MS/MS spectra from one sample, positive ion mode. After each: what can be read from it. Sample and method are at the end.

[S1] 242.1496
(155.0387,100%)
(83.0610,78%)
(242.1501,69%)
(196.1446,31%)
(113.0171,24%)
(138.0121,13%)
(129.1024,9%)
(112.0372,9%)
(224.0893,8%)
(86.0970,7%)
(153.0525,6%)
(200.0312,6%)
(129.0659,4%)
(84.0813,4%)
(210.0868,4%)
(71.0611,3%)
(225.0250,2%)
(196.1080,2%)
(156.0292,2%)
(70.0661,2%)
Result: Ion formula C11H20N3O3+; adduct and structure open. A better scan would help confirm this. It comes off at 32 s.

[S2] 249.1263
(104.0533,100%) C4H10NS+
(72.0815,94%) C4H10N+
(56.0503,39%) C3H6N+
(249.1254,34%) precursor
(150.0584,22%) C5H12NO2S+ (loss of C5H9NO)
(116.0711,14%) C5H10NO2+
(84.0814,11%) C5H10N+
(201.1237,11%) C9H17N2O3+ (loss of CH4S)
(61.0115,10%) C2H5S+
(203.1204,8%)
(74.0607,7%) C3H8NO+
(86.0970,7%) C5H12N+
(55.0551,7%) C4H7+
(155.1179,6%) C8H15N2O+ (loss of C2H6O2S)
(106.0493,6%) C3H8NO3+
(118.0870,6%) C5H12NO2+
(70.0658,6%) C4H8N+
(133.0322,5%) C5H9O2S+
(129.1026,4%) C6H13N2O+
(232.0609,4%)
(120.0813,3%)
(136.0758,3%)
(231.1134,3%)
(84.0449,3%)
Result: Likely CSCCC(NC(=O)C(N)C(C)C)C(=O)O or a close isomer (C10H20N2O3S, [M+H]+). Likely class: Carboxylic acids and derivatives. It comes off at 33 s.
Structure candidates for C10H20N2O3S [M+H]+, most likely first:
CSCCC(NC(=O)C(N)C(C)C)C(=O)O (0.73)
none of these (0.27)

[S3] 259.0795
(189.0264,100%) C5H9N4S2+ (piece *SCc1csc(N=C(N)N)n1)
(155.0387,44%) C5H7N4S+ (piece *Cc1csc(N=C(N)N)n1)
(71.0611,29%) C3H7N2+
(100.0761,6%)
(128.1071,4%)
(113.0171,3%)
(138.0122,2%)
(147.0045,2%)
Result: Likely N=C(N)CCSCc1csc(N=C(N)N)n1 (C8H14N6S2, [M+H]+). Likely class: Azoles. It comes off at 34 s.
Structure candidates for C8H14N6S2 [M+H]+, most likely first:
N=C(N)CCSCc1csc(N=C(N)N)n1 (0.72)
none of these (0.28)

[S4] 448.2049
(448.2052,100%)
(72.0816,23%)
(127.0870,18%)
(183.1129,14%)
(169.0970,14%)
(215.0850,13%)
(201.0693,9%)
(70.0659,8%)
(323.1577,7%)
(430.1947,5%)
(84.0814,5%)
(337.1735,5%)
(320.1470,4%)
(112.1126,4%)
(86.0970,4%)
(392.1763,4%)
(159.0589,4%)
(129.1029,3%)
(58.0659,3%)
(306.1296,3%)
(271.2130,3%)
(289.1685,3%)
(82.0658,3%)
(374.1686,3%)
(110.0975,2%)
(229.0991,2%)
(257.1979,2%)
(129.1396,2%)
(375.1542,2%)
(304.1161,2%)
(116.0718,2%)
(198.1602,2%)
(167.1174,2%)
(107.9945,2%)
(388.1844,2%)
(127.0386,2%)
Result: Candidate ion formulas, none certain: C26H30N3O2S+ (93% of fragment height). If right, neutral C26H29N3O2S, [M+H]+. If C26H30N3O2S+: fragments: 430.1947 C26H28N3OS+, 388.1844 C24H26N3S+, 375.1542 C23H23N2OS+, 374.1686 C23H24N3S+, 337.1735 C21H25N2S+, 323.1577 C20H23N2S+, 320.1470 C21H22NS+, 306.1296 C23H16N+, 304.1161 C20H18NS+, 198.1602 C10H20N3O+, 183.1129 C9H15N2O2+, 169.0970 C8H13N2O2+, 167.1174 C9H15N2O+, 159.0589 C6H11N2OS+, 129.1396 C7H17N2+, 129.1029 C6H13N2O+, 127.0870 C6H11N2O+, 116.0718 C5H10NO2+, 112.1126 C7H14N+, 110.0975 C7H12N+, 86.0970 C5H12N+, 84.0814 C5H10N+, 82.0658 C5H8N+, 72.0816 C4H10N+, 70.0659 C4H8N+, 58.0659 C3H8N+. Losses from the precursor: H2O to 430.1947. It comes off at 34 s.

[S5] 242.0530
(155.0387,100%) C5H7N4S+ (piece *Cc1csc(N=C(N)N)n1)
(113.0171,24%) C4H5N2S+
(242.0529,23%) precursor
(138.0121,13%) C5H4N3S+
(83.0610,10%) C4H7N2+
(200.0312,6%) C7H10N3S2+ (loss of CH2N2)
(196.1446,3%)
(71.0611,3%)
(129.1024,2%)
Result: Likely N#CCCSCc1csc(N=C(N)N)n1 (C8H11N5S2, [M+H]+). It comes off at 35 s.
Structure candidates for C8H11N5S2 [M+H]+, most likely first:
N#CCCSCc1csc(N=C(N)N)n1 (0.73)
none of these (0.27)

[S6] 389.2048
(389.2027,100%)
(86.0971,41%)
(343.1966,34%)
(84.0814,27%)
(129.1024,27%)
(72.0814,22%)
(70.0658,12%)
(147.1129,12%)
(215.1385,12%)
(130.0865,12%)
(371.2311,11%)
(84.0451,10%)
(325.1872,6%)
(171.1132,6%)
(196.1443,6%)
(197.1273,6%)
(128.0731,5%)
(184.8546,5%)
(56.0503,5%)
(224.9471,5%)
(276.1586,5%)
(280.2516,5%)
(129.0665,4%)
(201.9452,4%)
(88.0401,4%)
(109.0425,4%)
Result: By mass alone: 171.1132 C8H15N2O2+, 147.1129 C6H15N2O2+, 130.0865 C6H12NO2+, 129.1024 C6H13N2O+, 129.0665 C5H9N2O2+, 88.0401 C3H6NO2+, 86.0971 C5H12N+, 84.0814 C5H10N+, 84.0451 C4H6NO+, 72.0814 C4H10N+, 70.0658 C4H8N+. It comes off at 36 s.

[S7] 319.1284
(301.1183,100%) C16H17N2O4+ (loss of H2O)
(319.1302,65%) precursor
(257.0913,31%)
(86.0969,21%) C5H12N+
(84.0815,17%) C5H10N+
(211.0870,15%) C13H11N2O+
(229.0975,10%) C13H13N2O2+ (loss of C3H6O3)
(72.0816,8%) C4H10N+
(159.0918,8%) C10H11N2+
(174.1123,7%)
(129.1021,7%) C6H13N2O+
(70.0656,6%) C4H8N+
(120.0813,6%) C8H10N+
(201.1230,6%)
(202.1287,6%)
(71.0612,4%)
(69.9686,4%)
Result: C16H19N2O5+; most likely C16H18N2O5 as [M+H]+. No structure assigned. A better scan would help confirm this. It comes off at 36 s.
Structure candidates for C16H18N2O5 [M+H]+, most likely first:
1-(9H-pyrido[3,4-b]indol-1-yl)pentane-1,2,3,4,5-pentol, OCC(O)C(O)C(O)C(O)c1nccc2c1[nH]c1ccccc12 (in silico) (0.08)
OCc1cc2c([nH]c3ccccc32)c(C(O)C(O)C(O)CO)n1 (0.04)
1-(1H-perimidin-2-yl)pentane-1,2,3,4,5-pentol, OCC(O)C(O)C(O)C(O)C1=Nc2cccc3cccc(c23)N1 (0.03)
none of these (0.85)

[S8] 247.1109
(116.0709,100%) C5H10NO2+
(104.0533,74%) C4H10NS+
(86.0970,52%) C5H12N+
(132.1022,38%) C6H14NO2+
(201.1233,31%) C9H17N2O3+ (loss of CH2S)
(56.0503,26%) C3H6N+
(88.0399,24%) C3H6NO2+
(247.1085,22%)
(166.0861,17%) C9H12NO2+ (loss of CH7NOS)
(70.0657,15%) C4H8N+
(141.1021,15%) C7H13N2O+
(212.0923,12%)
(187.1078,11%) C8H15N2O3+ (loss of C2H4S)
(199.1075,9%) C9H15N2O3+ (loss of CH4S)
(61.0114,8%) C2H5S+
(183.1126,7%) C9H15N2O2+ (loss of CH4OS)
(72.0815,7%) C4H10N+
(84.0812,6%) C5H10N+
(110.0241,5%) C5H4NO2+
(120.0812,4%) C8H10N+
(184.0968,3%)
(113.1075,3%)
(155.1186,3%)
(156.1022,3%)
(69.0704,3%)
(84.0449,3%)
(229.1190,3%)
(182.0810,3%)
(130.0863,3%)
(129.1019,2%)
(167.0901,2%)
(147.1125,2%)
(229.1553,2%)
(171.0765,2%)
Result: [M+H]+ of C10H18N2O3S; a weak lead is Methionylproline, CSCCC(N)C(=O)N1CCCC1C(=O)O or something close to it. It comes off at 37 s.
Structure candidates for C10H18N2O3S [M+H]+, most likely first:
Methionylproline, CSCCC(N)C(=O)N1CCCC1C(=O)O (0.69)
none of these (0.31)

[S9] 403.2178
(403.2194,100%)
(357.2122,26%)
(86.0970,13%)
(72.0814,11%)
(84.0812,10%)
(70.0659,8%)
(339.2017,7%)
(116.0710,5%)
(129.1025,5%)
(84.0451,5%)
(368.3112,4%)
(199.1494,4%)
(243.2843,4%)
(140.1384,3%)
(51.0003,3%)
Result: Losses from the precursor: CH2O2 to 357.2122, CH2O2 + H2O to 339.2017. By mass alone: 129.1025 C6H13N2O+, 116.0710 C5H10NO2+, 86.0970 C5H12N+, 84.0812 C5H10N+, 84.0451 C4H6NO+, 72.0814 C4H10N+, 70.0659 C4H8N+. It comes off at 37 s.

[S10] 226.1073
(226.1067,100%) precursor
(126.0551,68%) C6H8NO2+
(101.0602,45%) C5H9O2+
(180.0658,43%) C9H10NO3+ (loss of C2H6O)
(55.0550,16%) C4H7+
(152.0710,13%) C8H10NO2+ (loss of C3H6O2)
(70.0659,11%) C4H8N+
(84.0815,10%) C5H10N+
(182.0820,9%) C9H12NO3+ (loss of C2H4O)
(83.0499,9%) C5H7O+
(166.1234,8%)
(149.0961,8%) C10H13O+ (loss of CH3NO3)
(208.0969,8%) C11H14NO3+ (loss of H2O)
(86.0972,7%) C5H12N+
(136.0758,7%) C8H10NO+ (loss of C3H6O3)
(96.0450,6%) C5H6NO+
(180.1006,6%)
(153.0742,5%)
(110.0716,5%)
(184.1103,4%)
(137.8350,4%)
(59.0501,3%) C3H7O+
Result: C11H16NO4+; most likely C11H15NO4 as [M+H]+. No structure assigned. A better scan would help confirm this. It comes off at 38 s.

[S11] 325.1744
(325.1764,100%) precursor
(84.0815,32%) C5H10N+
(130.0866,24%) C6H12NO2+
(70.0657,16%) C4H8N+
(86.0968,14%) C5H12N+
(136.0757,9%) C8H10NO+
(116.0711,8%) C5H10NO2+
(108.0447,8%) C6H6NO+
(272.9944,6%)
(216.8739,6%)
(218.1245,6%)
(85.0654,6%) C5H9O+
(201.9128,5%)
(72.9298,5%)
Result: Tentative composition C16H25N2O5+. A better scan would help confirm this. It comes off at 38 s.

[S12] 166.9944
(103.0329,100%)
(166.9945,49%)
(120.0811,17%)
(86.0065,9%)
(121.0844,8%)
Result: Candidate ion formulas, none certain: C3H7N2O2S2+ (61% of fragment height). It comes off at 38 s.

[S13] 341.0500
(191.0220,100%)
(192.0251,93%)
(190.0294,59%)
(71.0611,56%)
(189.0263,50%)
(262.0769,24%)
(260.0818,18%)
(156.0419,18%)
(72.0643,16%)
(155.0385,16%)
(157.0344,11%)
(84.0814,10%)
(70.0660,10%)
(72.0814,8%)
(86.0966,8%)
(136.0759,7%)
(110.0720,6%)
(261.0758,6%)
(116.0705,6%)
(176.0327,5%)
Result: By mass alone: 136.0759 C8H10NO+, 116.0705 C5H10NO2+, 86.0966 C5H12N+, 84.0814 C5H10N+, 72.0814 C4H10N+, 71.0611 C3H7N2+. It comes off at 38 s.

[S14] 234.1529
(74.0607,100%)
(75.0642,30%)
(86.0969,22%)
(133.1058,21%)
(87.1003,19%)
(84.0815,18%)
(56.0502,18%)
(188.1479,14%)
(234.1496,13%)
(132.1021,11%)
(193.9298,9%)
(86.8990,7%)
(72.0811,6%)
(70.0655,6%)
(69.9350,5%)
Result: [M+H]+ of C10H20N2O4; a weak lead is Ile-Thr, CCC(C)C(N)C(=O)NC(C(=O)O)C(C)O or something close to it. The selected precursor is its M+1 isotope peak. It comes off at 39 s.

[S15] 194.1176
(194.1175,100%) precursor
(135.0442,60%) C8H7O2+ (loss of C3H9N)
(152.0705,24%) C8H10NO2+ (loss of C3H6)
(188.9247,20%)
(58.0659,15%) C3H8N+
(170.9148,9%)
(113.9638,7%)
(107.0496,5%) C7H7O+ (loss of C4H9NO)
(148.1115,3%) C10H14N+ (loss of CH2O2)
(131.9743,3%)
(84.0810,3%) C5H10N+
(72.9379,2%)
(94.0655,2%)
Result: [M]+ of C11H16NO2; best candidate, uncertain: (4-carboxyphenyl)methyl-trimethylazanium, C[N+](C)(C)Cc1ccc(C(=O)O)cc1. It comes off at 39 s.
Structure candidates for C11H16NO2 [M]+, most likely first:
(4-carboxyphenyl)methyl-trimethylazanium, C[N+](C)(C)Cc1ccc(C(=O)O)cc1 (0.64)
(3-carboxyphenyl)methyl-trimethylazanium, C[N+](C)(C)Cc1cccc(C(=O)O)c1 (0.03)
none of these (0.33)

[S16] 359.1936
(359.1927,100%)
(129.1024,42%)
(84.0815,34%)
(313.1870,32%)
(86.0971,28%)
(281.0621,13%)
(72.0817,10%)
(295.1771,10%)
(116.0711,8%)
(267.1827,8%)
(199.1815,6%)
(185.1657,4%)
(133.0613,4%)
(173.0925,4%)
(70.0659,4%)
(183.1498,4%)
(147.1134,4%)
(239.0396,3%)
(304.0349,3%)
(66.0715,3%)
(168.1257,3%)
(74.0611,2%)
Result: Candidate ion formulas, none certain: C15H27N4O6+ (80% of fragment height). By mass alone: 173.0925 C7H13N2O3+, 147.1134 C6H15N2O2+, 129.1024 C6H13N2O+, 116.0711 C5H10NO2+, 86.0971 C5H12N+, 84.0815 C5H10N+, 70.0659 C4H8N+. It comes off at 40 s.

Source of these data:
Organism: Homo sapiens
Acquired on: Q Exactive
Treatment: anti-inflammatory diet
Material: feces
Method: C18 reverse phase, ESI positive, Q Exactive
Extract: methanol-water (1:1)
Clinical group: rheumatoid arthritis
Time: visit T3
Study: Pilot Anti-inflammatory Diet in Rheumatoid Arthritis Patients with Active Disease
